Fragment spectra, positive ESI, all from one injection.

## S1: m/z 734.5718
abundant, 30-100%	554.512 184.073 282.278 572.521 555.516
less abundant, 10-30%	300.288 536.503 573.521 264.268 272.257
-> Losses from the precursor: C6H10O5 to 572.521, C6H12O6 to 554.512. RT 12.3 min.

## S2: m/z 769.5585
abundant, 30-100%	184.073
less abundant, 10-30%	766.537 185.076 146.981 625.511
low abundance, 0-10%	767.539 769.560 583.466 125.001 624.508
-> Best ion formula, uncertain: C43H79NO8P+. RT 13.1 min.

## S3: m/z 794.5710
abundant, 30-100%	184.073 [C5H15NO4P+]
less abundant, 10-30%	794.567 [precursor] 650.517
low abundance, 0-10%	651.527 649.514 185.076 792.578 146.983 124.999 791.554
-> Best ion formula, uncertain: C45H81NO8P+. RT 13.2 min.

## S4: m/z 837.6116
abundant, 30-100%	184.073 [C5H15NO4P+]
less abundant, 10-30%	650.514 [C35H73NO7P+ (loss of C12H13NO)] 834.599 835.603 146.980 185.082 [C9H13O4+]
low abundance, 0-10%	775.520 777.515 651.522 833.565
-> Best ion formula, uncertain: C47H86N2O8P+. RT 14.0 min.

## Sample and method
Sample origin: Mus musculus
Mass spectrometer: maXis
Preparation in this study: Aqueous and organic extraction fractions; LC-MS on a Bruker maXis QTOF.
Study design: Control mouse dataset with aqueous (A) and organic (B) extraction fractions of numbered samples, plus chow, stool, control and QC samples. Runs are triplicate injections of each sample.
This injection: extract: aqueous
Dataset: Mouse dataset
Tags: Mouse
